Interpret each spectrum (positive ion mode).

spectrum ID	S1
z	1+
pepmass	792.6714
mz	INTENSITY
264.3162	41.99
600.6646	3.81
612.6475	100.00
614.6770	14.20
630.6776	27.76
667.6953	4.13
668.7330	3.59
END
Likely the lipid HexCer 42:2;O2 (C48H91NO8, [M+H-H2O]+). This scan alone may not settle the call. tR 23.5 min.
Peaks: 612.6475: C43H82N+ loss of C5H8O7

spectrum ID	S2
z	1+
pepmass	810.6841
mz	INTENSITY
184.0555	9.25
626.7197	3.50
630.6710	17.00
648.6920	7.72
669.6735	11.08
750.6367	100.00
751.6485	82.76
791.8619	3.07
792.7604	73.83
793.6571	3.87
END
Best ion formula, uncertain: C48H92NO8+. This scan alone may not settle the call. tR 23.5 min.
Peaks: 751.6485: C46H87O7+ loss of C2H5NO; 750.6367: C46H86O7+•; 669.6735: C43H89O4+ loss of C5H3NO4

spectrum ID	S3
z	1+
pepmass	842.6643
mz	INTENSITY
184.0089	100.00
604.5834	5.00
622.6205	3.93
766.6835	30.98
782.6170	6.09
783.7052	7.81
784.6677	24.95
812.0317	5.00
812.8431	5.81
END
Best ion formula, uncertain: C48H93NO8P+. This scan alone may not settle the call. tR 23.6 min.

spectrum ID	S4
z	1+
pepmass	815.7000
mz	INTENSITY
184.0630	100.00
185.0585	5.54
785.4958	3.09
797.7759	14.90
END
Best ion formula, uncertain: C47H96N2O6P+. tR 23.7 min.

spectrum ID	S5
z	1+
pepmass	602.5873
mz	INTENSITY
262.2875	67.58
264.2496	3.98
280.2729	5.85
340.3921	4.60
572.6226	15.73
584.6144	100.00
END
The ion is C40H76NO2+. This scan alone may not settle the call. Much of the strong signal is not assigned to this ion. tR 23.8 min.

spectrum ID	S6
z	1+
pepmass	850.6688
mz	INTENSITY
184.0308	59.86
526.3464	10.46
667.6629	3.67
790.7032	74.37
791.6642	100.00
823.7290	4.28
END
Best ion formula, uncertain: C50H93NO7P+. tR 23.9 min.

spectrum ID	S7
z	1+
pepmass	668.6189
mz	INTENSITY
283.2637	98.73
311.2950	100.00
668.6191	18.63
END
Best ion formula, uncertain: C41H82NO5+. tR 23.9 min.
Peaks: 668.6191: C41H82NO5+ (precursor); 311.2950: C20H39O2+; 283.2637: C18H35O2+

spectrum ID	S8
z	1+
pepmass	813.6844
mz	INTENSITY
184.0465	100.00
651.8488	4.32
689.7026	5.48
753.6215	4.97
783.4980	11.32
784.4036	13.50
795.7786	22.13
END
Best ion formula, uncertain: C47H94N2O6P+. This scan alone may not settle the call. tR 23.9 min.

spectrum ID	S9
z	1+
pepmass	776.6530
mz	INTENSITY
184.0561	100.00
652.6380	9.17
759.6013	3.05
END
The ion is C44H91NO7P+. This scan alone may not settle the call. tR 23.9 min.

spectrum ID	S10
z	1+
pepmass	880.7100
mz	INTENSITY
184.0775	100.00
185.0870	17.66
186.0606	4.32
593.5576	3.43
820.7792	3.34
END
Best ion formula, uncertain: C52H97NO7P+. The selected precursor is its M+2 isotope peak. tR 23.9 min.

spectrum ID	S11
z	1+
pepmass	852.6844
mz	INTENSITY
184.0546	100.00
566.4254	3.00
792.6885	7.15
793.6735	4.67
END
Best ion formula, uncertain: C50H95NO7P+. This scan alone may not settle the call. Much of the strong signal is not assigned to this ion. tR 24.0 min.

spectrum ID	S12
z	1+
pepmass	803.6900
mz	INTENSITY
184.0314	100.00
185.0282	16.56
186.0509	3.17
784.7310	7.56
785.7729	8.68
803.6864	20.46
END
Tentatively the lipid SM 41:1;O2 (C46H93N2O6P, [M+H]+). The selected precursor is its M+2 isotope peak. tR 24.0 min.

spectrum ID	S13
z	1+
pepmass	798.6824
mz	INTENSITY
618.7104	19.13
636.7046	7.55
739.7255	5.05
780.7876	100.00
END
The ion is C47H92NO8+. This scan alone may not settle the call. Much of the strong signal is not assigned to this ion. tR 24.0 min.

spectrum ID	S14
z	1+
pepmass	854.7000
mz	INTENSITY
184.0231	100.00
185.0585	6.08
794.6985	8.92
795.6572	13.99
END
Best ion formula, uncertain: C50H97NO7P+. This scan alone may not settle the call. tR 24.1 min.

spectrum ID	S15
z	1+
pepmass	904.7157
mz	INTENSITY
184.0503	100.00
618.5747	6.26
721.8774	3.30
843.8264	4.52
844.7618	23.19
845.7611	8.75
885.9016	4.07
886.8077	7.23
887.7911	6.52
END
Best ion formula, uncertain: C54H99NO7P+. This scan alone may not settle the call. tR 24.1 min.

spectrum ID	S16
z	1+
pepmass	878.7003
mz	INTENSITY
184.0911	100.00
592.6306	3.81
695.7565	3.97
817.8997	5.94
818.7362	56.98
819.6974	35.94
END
Best ion formula, uncertain: C52H97NO7P+. This scan alone may not settle the call. Much of the strong signal is not assigned to this ion. tR 24.1 min.

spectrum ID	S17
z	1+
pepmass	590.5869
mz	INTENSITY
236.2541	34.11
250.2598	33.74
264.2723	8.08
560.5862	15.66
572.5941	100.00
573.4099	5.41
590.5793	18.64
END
Best ion formula, uncertain: C39H76NO2+. This scan alone may not settle the call. Much of the strong signal is not assigned to this ion. tR 24.1 min.

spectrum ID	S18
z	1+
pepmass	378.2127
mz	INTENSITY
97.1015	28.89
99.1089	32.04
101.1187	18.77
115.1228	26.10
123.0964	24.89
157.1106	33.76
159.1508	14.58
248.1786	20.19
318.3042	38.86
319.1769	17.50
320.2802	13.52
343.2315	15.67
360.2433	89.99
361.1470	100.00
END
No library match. No formula scored well. Small ions: 115.1228 C6H15N2+, 97.1015 C7H13+. tR 24.1 min.

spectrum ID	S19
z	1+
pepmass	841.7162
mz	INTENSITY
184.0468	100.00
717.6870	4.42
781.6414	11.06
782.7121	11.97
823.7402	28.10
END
Best ion formula, uncertain: C49H98N2O6P+. This scan alone may not settle the call. tR 24.2 min.

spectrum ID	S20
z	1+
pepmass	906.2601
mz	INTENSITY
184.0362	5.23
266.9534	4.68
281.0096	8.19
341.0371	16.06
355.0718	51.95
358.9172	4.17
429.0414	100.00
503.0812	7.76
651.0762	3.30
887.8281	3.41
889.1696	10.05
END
Likely siloxane background ion. This scan alone may not settle the call. tR 24.2 min.

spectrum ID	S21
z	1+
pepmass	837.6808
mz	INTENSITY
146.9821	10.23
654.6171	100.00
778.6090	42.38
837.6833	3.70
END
Likely the lipid SM 42:1;O2 (C47H95N2O6P, [M+Na]+). tR 24.2 min.
Peaks: 837.6833: C47H95N2NaO6P+ (precursor); 778.6090: C44H86NNaO6P+ loss of C3H9N; 146.9821: C2H5NaO4P+

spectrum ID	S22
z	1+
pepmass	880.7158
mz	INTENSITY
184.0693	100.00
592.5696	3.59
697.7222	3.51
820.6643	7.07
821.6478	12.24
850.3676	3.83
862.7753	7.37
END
Best ion formula, uncertain: C52H99NO7P+. This scan alone may not settle the call. tR 24.3 min.

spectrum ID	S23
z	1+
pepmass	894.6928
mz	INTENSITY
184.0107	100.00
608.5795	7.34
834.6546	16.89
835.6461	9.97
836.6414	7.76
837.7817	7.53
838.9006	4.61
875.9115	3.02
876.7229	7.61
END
Best ion formula, uncertain: C52H97NO8P+. This scan alone may not settle the call. tR 24.3 min.

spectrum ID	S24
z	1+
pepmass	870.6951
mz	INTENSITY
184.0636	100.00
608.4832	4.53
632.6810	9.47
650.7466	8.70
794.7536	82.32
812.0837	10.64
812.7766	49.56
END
Best ion formula, uncertain: C50H97NO8P+. This scan alone may not settle the call. tR 24.4 min.

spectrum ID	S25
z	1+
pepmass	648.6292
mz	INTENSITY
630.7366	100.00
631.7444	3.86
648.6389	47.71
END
Likely inorganic or metal-containing ion. tR 24.5 min.

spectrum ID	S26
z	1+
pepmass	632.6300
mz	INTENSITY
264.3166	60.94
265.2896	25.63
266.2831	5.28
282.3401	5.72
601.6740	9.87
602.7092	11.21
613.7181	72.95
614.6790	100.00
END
Likely inorganic or metal-containing ion. This scan alone may not settle the call. tR 24.5 min.

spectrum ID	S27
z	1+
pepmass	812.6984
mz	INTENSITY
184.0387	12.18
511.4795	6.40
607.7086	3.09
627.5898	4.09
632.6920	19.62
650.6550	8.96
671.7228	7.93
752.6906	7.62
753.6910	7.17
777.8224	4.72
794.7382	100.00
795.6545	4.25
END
The ion is C48H94NO8+. This scan alone may not settle the call. Much of the strong signal is not assigned to this ion. tR 24.6 min.

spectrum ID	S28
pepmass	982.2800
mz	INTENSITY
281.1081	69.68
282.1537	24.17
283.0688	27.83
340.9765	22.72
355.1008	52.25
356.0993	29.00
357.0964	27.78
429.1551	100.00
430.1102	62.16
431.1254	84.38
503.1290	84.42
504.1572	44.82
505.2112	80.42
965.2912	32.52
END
Best ion formula, uncertain: C43H52NO25+. This scan alone may not settle the call. tR 24.7 min.
Peaks: 505.2112: C19H37O15+; 503.1290: C35H19O4+; 430.1102: C18H22O12+•; 429.1551: C23H25O8+; 357.0964: C19H17O7+; 356.0993: C15H18NO9+; 355.1008: C16H19O9+; 283.0688: C12H13NO7+•; 282.1537: C11H24NO7+

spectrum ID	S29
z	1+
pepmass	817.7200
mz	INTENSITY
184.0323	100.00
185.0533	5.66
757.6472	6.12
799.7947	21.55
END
Best ion formula, uncertain: C47H98N2O6P+. This scan alone may not settle the call. tR 24.7 min.

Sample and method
Species: Homo sapiens
Acquired on: LTQ Velos ETD
Material: blood plasma
Method: LC-MS/MS lipidomics, positive mode
Clinical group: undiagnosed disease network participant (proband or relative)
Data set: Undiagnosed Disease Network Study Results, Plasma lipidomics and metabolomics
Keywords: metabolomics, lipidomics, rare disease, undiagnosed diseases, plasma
